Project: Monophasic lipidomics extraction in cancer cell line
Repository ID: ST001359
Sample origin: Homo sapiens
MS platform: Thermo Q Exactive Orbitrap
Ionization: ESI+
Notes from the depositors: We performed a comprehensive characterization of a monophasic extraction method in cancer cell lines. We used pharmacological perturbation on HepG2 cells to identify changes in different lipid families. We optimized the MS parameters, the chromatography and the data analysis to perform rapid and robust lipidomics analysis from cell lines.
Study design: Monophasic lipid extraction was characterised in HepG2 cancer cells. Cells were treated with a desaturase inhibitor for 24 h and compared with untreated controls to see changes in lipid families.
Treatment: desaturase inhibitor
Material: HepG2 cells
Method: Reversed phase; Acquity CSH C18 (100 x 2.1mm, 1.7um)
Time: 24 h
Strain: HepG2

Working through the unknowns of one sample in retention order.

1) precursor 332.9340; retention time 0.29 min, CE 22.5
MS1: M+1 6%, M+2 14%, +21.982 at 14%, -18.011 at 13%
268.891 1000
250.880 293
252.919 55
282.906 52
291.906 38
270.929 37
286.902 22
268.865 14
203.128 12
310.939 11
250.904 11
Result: Likely inorganic or metal-containing ion.

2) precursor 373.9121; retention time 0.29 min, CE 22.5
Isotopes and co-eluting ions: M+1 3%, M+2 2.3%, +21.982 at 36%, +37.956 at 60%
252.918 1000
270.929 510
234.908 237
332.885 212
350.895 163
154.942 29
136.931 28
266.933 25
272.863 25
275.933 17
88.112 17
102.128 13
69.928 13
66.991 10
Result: Likely inorganic or metal-containing ion.

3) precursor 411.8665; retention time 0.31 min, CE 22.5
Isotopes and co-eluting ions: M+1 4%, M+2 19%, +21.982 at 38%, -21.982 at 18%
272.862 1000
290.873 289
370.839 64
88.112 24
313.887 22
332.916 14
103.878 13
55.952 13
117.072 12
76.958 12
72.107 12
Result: Likely inorganic or metal-containing ion.

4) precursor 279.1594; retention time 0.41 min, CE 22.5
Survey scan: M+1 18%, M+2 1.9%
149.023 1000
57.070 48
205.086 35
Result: C16H23O4+; most likely C16H22O4 as [M+H]+. No structure assigned.
Structure candidates for C16H22O4 [M+H]+, most likely first: Dibutyl phthalate, CCCCOC(=O)c1ccccc1C(=O)OCCCC (0.44); Diisobutyl phthalate, CC(C)COC(=O)c1ccccc1C(=O)OCC(C)C (0.08); Butyl isobutyl phthalate, CCCCOC(=O)c1ccccc1C(=O)OCC(C)C (0.06); Octyl hydrogen phthalate, CCCCCCCCOC(=O)c1ccccc1C(=O)O (0.05); something else (0.37)
Assigned peaks: 57.070 = C4H9+; 149.023 = C8H5O3+

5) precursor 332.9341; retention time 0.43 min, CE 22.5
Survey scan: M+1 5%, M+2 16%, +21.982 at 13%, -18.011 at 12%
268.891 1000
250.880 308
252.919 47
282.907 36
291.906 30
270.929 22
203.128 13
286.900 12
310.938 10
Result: Likely inorganic or metal-containing ion.

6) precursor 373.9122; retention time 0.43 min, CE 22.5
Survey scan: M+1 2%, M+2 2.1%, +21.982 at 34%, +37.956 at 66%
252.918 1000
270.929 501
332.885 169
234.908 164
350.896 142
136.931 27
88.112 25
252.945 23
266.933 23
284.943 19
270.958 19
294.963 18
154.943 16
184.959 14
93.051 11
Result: Likely inorganic or metal-containing ion.

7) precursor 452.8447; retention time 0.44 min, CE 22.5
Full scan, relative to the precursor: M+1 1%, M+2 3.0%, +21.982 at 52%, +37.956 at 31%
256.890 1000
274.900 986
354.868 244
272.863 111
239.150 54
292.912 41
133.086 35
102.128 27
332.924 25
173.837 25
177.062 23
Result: Likely inorganic or metal-containing ion.

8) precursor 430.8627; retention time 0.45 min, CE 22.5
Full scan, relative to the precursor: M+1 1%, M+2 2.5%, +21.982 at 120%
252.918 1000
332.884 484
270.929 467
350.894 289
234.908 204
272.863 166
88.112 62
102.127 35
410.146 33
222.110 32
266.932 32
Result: Likely inorganic or metal-containing ion.

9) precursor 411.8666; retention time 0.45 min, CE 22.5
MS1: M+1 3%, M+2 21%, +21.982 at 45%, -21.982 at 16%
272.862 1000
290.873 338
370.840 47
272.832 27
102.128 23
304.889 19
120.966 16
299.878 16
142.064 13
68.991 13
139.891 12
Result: Likely inorganic or metal-containing ion.

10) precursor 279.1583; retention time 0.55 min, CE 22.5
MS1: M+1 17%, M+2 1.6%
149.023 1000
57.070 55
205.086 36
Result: [M+H]+ of C16H22O4; probably Dibutyl phthalate, CCCCOC(=O)c1ccccc1C(=O)OCCCC or a near isomer. Likely class: Benzene and substituted derivatives.
Structure candidates for C16H22O4 [M+H]+, most likely first: Dibutyl phthalate, CCCCOC(=O)c1ccccc1C(=O)OCCCC (0.80); Diisobutyl phthalate, CC(C)COC(=O)c1ccccc1C(=O)OCC(C)C (0.07); something else (0.13)
Assigned peaks: 57.070 = C4H9+; 149.023 = C8H5O3+

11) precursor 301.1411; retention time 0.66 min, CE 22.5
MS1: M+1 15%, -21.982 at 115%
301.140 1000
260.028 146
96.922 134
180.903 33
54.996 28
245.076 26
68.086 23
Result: The ion is C16H22NaO4+. Another ion of the same compound would help confirm this.

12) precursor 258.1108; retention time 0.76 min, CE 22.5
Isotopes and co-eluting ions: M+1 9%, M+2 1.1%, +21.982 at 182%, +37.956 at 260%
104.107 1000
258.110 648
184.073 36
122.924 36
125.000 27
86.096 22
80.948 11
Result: Low-mass fragments fit 104.107 C5H14NO+. Possible markers: 104.107 (choline). Candidate ion formulas, none certain: C8H21NO6P+, score 0.56; C10H21KNO4+, score 0.10. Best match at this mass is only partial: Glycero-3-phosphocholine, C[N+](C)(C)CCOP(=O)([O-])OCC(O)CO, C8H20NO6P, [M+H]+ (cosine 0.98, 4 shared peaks).

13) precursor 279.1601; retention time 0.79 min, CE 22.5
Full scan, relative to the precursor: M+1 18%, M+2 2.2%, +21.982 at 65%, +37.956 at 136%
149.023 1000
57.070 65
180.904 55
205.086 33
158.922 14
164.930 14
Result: C16H23O4+; most likely C16H22O4 as [M+H]+. No structure assigned. Likely class: Benzene and substituted derivatives.
Structure candidates for C16H22O4 [M+H]+, most likely first: Dibutyl phthalate, CCCCOC(=O)c1ccccc1C(=O)OCCCC (0.30); Diisobutyl phthalate, CC(C)COC(=O)c1ccccc1C(=O)OCC(C)C (0.09); something else (0.61)
Assigned peaks: 57.070 = C4H9+; 149.023 = C8H5O3+

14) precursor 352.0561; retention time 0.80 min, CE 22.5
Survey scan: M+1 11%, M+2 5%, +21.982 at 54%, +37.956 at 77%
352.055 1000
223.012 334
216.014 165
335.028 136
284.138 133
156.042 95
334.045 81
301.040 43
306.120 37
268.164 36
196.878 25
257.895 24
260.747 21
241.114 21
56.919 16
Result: Mass differences fit NH3 to 335.028, H2O to 334.045, C5H7NO3 to 223.012.

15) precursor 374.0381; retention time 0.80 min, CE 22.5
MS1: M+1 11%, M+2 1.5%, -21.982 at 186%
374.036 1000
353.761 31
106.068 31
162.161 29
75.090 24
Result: Likely inorganic or metal-containing ion. A better scan would help confirm this.

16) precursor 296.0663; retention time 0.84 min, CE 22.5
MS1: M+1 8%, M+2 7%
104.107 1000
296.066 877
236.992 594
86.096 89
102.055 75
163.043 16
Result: [M+K]+ of C8H20NO6P, probably Glycero-3-phosphocholine, C[N+](C)(C)CCOP(=O)([O-])OCC(O)CO.
Structure candidates for C8H20NO6P [M+K]+, most likely first: Glycero-3-phosphocholine, C[N+](C)(C)CCOP(=O)([O-])OCC(O)CO (0.87); something else (0.13)
Assigned peaks: 86.096 = C5H12N+; 102.055 = C4H8NO2+; 104.107 = C5H14NO+ choline; 236.992 = C5H11KO6P+ (loss of C3H9N); 296.066 = C8H20KNO6P+ (precursor)

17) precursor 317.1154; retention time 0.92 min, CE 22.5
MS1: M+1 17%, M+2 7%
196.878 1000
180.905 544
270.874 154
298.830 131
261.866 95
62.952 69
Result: The ion is C16H22KO4+. Another ion of the same compound would help confirm this. Much of the strong signal is not assigned to this ion.

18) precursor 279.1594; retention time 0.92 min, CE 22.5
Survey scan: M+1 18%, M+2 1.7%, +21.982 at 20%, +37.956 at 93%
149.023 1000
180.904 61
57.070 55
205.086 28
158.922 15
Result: C16H23O4+; most likely C16H22O4 as [M+H]+. No structure assigned.
Structure candidates for C16H22O4 [M+H]+, most likely first: Dibutyl phthalate, CCCCOC(=O)c1ccccc1C(=O)OCCCC (0.38); Butyl isobutyl phthalate, CCCCOC(=O)c1ccccc1C(=O)OCC(C)C (0.09); Octyl hydrogen phthalate, CCCCCCCCOC(=O)c1ccccc1C(=O)O (0.07); Diisobutyl phthalate, CC(C)COC(=O)c1ccccc1C(=O)OCC(C)C (0.04); something else (0.42)
Assigned peaks: 57.070 = C4H9+; 149.023 = C8H5O3+

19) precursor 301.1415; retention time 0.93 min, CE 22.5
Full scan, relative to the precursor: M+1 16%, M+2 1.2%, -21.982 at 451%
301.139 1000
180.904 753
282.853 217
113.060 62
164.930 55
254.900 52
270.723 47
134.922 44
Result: The ion is C16H22NaO4+. Another ion of the same compound would help confirm this.

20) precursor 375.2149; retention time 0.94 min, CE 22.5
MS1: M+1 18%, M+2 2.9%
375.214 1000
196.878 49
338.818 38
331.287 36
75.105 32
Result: The ion is C17H36KO6+. Another ion of the same compound would help confirm this.

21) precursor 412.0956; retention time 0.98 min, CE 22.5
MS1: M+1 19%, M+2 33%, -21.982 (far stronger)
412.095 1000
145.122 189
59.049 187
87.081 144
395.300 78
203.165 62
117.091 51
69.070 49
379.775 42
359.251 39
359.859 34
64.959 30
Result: Low-mass fragments fit 87.081 C5H11O+, 69.070 C5H9+, 59.049 C3H7O+.

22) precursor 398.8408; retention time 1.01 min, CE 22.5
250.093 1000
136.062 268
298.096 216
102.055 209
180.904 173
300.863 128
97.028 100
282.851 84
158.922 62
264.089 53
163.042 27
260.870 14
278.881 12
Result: Low-mass fragments fit 102.055 C4H8NO2+. The spectrum may be mixed.
